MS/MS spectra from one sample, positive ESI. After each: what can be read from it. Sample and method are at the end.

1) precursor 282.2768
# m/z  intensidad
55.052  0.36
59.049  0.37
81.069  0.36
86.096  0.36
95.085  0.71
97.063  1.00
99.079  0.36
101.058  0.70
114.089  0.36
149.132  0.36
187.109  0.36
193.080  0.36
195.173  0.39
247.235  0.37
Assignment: Tentative composition C18H36NO+. A better scan would help confirm this. Much of the strong signal is not assigned to this ion. Retention 2204 s.

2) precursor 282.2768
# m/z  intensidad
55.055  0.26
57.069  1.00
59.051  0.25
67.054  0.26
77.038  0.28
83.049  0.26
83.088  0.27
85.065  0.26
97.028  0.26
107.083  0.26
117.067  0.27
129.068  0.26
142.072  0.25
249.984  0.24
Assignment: Tentative composition C18H36NO+. Much of the strong signal is not assigned to this ion. Retention 2205 s.

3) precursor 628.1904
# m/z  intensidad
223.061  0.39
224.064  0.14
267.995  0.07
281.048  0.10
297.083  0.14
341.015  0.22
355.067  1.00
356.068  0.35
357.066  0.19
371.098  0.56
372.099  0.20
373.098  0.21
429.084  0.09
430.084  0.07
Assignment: Reads as siloxane background ion. (p = 0.95). Retention 2209 s.

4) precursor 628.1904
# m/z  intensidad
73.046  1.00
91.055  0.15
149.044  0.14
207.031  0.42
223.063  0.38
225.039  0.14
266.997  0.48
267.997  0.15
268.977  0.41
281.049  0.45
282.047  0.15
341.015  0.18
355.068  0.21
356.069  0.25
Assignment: No confident formula. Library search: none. Retention 2209 s.

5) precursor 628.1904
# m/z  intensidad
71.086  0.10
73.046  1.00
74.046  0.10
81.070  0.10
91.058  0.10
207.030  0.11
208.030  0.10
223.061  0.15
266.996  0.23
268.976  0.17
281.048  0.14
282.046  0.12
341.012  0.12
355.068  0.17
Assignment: By mass alone: 81.070 C6H9+. No confident formula. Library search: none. Retention 2213 s.

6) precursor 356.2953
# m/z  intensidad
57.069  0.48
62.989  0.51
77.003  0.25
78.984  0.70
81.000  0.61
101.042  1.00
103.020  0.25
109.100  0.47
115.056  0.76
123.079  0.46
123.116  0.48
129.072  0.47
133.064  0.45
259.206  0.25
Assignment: By mass alone: 123.116 C9H15+, 109.100 C8H13+, 57.069 C4H9+. No confident formula. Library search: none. Retention 2228 s.

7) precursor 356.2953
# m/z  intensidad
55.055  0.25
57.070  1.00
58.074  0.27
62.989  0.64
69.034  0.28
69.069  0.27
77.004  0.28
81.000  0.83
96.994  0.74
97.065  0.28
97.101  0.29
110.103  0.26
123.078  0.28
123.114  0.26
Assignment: By mass alone: 97.101 C7H13+, 97.065 C6H9O+, 69.069 C5H9+, 69.034 C4H5O+, 57.070 C4H9+. No confident formula. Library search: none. Retention 2229 s.

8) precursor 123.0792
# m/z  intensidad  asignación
53.037  1.00  C4H5+ (C4H6O lost)
53.069  0.03
55.053  0.18  C4H7+ (C4H4O lost)
67.052  0.17
75.025  0.33
78.039  0.32
78.076  0.02
79.053  0.63  C6H7+ (C2H4O lost)
91.054  0.33  C7H7+ (CH4O lost)
91.092  0.03
94.062  0.06
95.046  0.32
108.056  0.32  C7H8O+•
108.116  0.04
Assignment: Ion C8H11O+, likely [M+H]+ of C8H10O; structure open. (p = 0.83). Retention 2233 s.
Ranked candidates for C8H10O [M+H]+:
- 3,4-Xylenol, Cc1ccc(O)cc1C 0.11
- 4-Ethylphenol, CCc1ccc(O)cc1 0.04
- 2,3-dimethylphenol, Cc1cccc(O)c1C 0.03
- not listed 0.82

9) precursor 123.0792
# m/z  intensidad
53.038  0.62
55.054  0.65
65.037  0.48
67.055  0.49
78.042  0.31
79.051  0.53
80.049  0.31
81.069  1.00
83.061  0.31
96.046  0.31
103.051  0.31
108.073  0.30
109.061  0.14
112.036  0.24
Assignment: Ion C8H11O+, likely [M+H]+ of C8H10O; structure open. Much of the strong signal is not assigned to this ion. Retention 2237 s.

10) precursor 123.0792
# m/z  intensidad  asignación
51.023  0.49  C4H3+ (C4H8O lost)
51.042  0.07
51.062  0.04
65.036  0.37
77.038  1.00  C6H5+ (C2H6O lost)
77.060  0.09
77.075  0.07
77.096  0.02
78.031  0.53
Assignment: Ion C8H11O+, likely [M+H]+ of C8H10O; structure open. (p = 0.90). Retention 2238 s.
Ranked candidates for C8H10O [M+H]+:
- 2-Phenylethanol, OCCc1ccccc1 0.06
- Ethyl phenyl ether, CCOc1ccccc1 0.04
- not listed 0.90

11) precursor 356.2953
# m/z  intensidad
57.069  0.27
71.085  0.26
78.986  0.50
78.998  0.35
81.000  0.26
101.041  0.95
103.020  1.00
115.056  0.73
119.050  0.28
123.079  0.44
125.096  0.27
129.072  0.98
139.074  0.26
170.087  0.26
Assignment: By mass alone: 71.085 C5H11+, 57.069 C4H9+. Tentative formulas, best first: C21H42NOS+, score 0.38. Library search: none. Retention 2242 s.

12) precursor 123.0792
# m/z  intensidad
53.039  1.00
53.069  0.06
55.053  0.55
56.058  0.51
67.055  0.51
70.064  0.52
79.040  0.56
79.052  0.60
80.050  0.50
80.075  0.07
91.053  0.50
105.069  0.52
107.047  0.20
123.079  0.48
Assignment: Losses from the precursor: H2O to 105.069, CH4O to 91.053. By mass alone: 105.069 C8H9+, 91.053 C7H7+, 67.055 C5H7+, 55.053 C4H7+, 53.039 C4H5+. Possible markers: 91.053 (benzyl or tropylium). No confident formula. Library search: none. Retention 2247 s.

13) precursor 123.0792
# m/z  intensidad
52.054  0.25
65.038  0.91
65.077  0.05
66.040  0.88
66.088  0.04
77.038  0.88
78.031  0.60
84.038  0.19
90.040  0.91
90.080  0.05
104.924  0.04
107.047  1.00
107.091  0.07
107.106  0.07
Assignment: Ion C8H11O+, likely [M+H]+ of C8H10O; structure open. Much of the strong signal is not assigned to this ion. Retention 2248 s.

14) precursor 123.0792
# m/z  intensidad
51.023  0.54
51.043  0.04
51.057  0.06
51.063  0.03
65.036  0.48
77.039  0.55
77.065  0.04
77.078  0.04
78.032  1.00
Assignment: The ion is C8H11O+. A better scan would help confirm this. Much of the strong signal is not assigned to this ion. Retention 2253 s.

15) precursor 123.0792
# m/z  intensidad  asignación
55.016  0.18
77.037  0.60  C6H5+ (C2H6O lost)
79.053  0.55  C6H7+ (C2H4O lost)
79.092  0.03
80.050  0.30
83.051  0.29
83.089  0.04
84.062  0.13
90.043  0.29
93.069  0.58  C7H9+ (CH2O lost)
99.963  0.04
108.039  0.10
108.052  0.34
123.078  1.00  precursor
Assignment: Ion C8H11O+, likely [M+H]+ of C8H10O; structure open. (p = 0.84). Retention 2257 s.
Ranked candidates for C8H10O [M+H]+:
- 2,5-dimethylphenol, Cc1ccc(C)c(O)c1 0.11
- 2,3-dimethylphenol, Cc1cccc(O)c1C 0.04
- 2,4-dimethylphenol, Cc1ccc(O)c(C)c1 0.04
- not listed 0.81

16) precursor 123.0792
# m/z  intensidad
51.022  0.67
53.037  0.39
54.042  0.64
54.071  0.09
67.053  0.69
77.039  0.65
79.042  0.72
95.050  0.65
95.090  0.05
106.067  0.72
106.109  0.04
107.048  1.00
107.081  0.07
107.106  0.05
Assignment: Ion C8H11O+, likely [M+H]+ of C8H10O; structure open. Retention 2257 s.

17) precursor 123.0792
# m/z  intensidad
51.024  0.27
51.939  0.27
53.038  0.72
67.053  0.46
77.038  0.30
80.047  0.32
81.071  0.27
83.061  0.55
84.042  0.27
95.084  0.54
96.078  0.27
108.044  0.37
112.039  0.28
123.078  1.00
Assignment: The ion is C8H11O+. Retention 2262 s.

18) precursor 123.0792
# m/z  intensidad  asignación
50.015  0.39  C4H2+•
50.036  0.03
50.050  0.03
51.022  1.00  C4H3+ (C4H8O lost)
51.062  0.03
53.037  0.42  C4H5+ (C4H6O lost)
54.033  0.39
54.063  0.03
65.037  0.42  C5H5+ (C3H6O lost)
77.038  0.47  C6H5+ (C2H6O lost)
77.063  0.05
77.087  0.04
79.055  0.41
92.046  0.17
Assignment: Ion C8H11O+, likely [M+H]+ of C8H10O; structure open. (p = 0.88). Retention 2273 s.
Ranked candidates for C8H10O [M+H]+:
- 4-Methylanisole, COc1ccc(C)cc1 0.17
- 3-Methylanisole, COc1cccc(C)c1 0.08
- 2-Ethylphenol, CCc1ccccc1O 0.05
- Ethyl phenyl ether, CCOc1ccccc1 0.04
- not listed 0.66

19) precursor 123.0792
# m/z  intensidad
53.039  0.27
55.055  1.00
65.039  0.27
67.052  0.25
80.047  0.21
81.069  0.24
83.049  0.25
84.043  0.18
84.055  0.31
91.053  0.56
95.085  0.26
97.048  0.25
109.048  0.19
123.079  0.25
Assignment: The ion is C8H11O+. Retention 2277 s.

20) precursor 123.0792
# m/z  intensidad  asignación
53.037  0.99  C4H5+ (C4H6O lost)
53.081  0.02
54.033  1.00
54.063  0.08
68.978  0.02
80.050  0.95
80.088  0.07
106.905  0.05
107.049  0.96  C7H7O+ (CH4 lost)
107.092  0.07
Assignment: Tentative composition C8H11O+. (p = 0.78). Retention 2277 s.
Ranked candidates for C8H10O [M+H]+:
- 2-Ethylphenol, CCc1ccccc1O 0.13
- not listed 0.87

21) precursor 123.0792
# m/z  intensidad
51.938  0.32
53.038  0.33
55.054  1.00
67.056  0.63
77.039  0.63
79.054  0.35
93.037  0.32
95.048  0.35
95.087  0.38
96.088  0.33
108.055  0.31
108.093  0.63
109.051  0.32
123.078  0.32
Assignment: Ion C8H11O+, likely [M+H]+ of C8H10O; structure open. Retention 2282 s.

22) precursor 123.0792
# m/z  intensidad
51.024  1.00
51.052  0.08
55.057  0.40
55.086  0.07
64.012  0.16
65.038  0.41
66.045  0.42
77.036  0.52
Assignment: The ion is C8H11O+. A better scan would help confirm this. Retention 2282 s.

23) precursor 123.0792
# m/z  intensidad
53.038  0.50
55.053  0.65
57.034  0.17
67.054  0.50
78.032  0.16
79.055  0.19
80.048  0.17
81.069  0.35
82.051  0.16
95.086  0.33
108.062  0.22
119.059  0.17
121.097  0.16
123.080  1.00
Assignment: The ion is C8H11O+. Retention 2287 s.

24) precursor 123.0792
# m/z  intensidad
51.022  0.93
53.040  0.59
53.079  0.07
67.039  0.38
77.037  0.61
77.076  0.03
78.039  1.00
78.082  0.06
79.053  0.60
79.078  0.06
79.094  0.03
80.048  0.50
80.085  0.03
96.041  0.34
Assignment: Ion C8H11O+, likely [M+H]+ of C8H10O; structure open. Much of the strong signal is not assigned to this ion. Retention 2287 s.

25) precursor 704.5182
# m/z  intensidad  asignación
57.070  0.66  C4H9+
67.054  0.27  C5H7+
69.068  0.34  C5H9+
81.069  0.52  C6H9+
83.085  0.63  C6H11+
85.101  0.38  C6H13+
95.085  1.00  C7H11+
97.098  0.38
99.080  0.24  C6H11O+
123.117  0.30
239.235  0.25  C16H31O+
294.278  0.26  C19H36NO+
563.497  0.88  C36H67O4+
564.505  0.64  C32H71NO4P+
Assignment: Likely the lipid PE 33:1 (C38H74NO8P, [M+H]+). (p = 0.89). Retention 2290 s.

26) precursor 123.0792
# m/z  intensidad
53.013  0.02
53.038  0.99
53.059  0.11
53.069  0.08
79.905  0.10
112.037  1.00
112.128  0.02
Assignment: Tentative composition C8H11O+. Much of the strong signal is not assigned to this ion. Retention 2292 s.

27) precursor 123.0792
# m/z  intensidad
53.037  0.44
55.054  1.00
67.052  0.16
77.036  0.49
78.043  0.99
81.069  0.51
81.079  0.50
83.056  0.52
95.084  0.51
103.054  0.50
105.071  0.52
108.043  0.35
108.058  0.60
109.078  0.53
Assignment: Losses from the precursor: CO to 95.084, C2H2O to 81.069. By mass alone: 95.084 C7H11+, 81.069 C6H9+, 55.054 C4H7+. No confident formula. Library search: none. Retention 2296 s.

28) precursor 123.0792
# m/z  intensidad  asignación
53.038  0.12  C4H5+ (C4H6O lost)
55.054  0.19  C4H7+ (C4H4O lost)
77.038  0.36  C6H5+ (C2H6O lost)
77.944  0.03
79.054  0.31  C6H7+ (C2H4O lost)
80.059  0.42
81.069  0.23  C6H9+ (C2H2O lost)
82.051  0.18
83.058  0.11
85.075  0.04
96.043  0.18
105.070  0.20  C8H9+ (H2O lost)
108.075  0.19
123.081  1.00  precursor
Assignment: The ion is C8H11O+. (p = 0.98). Retention 2300 s.

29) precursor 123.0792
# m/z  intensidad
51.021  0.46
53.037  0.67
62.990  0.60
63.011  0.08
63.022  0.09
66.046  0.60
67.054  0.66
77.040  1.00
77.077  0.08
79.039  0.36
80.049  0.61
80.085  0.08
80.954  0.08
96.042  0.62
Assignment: Ion C8H11O+, likely [M+H]+ of C8H10O; structure open. Retention 2300 s.

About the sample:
Sample origin: Brachypodium distachyon
Mass spectrometer: 6520 Quadrupole Time-of-Flight LC/MS
Material: plant growth solution
Strain: Bd21 and SBW25
Title: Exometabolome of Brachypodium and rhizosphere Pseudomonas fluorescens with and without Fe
